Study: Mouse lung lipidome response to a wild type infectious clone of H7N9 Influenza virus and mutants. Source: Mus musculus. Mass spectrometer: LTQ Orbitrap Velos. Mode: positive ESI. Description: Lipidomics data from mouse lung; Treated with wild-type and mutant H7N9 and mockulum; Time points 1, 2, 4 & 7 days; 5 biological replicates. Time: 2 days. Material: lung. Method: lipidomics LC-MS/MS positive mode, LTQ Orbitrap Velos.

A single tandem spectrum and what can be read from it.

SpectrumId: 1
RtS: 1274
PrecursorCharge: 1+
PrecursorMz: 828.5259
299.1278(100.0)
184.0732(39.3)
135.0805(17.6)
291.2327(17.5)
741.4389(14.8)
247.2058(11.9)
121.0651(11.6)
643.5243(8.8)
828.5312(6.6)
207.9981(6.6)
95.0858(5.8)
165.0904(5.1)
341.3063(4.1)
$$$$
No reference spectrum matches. No confident formula. Low-mass fragments fit 135.0805 C9H11O+, 121.0651 C8H9O+, 95.0858 C7H11+.
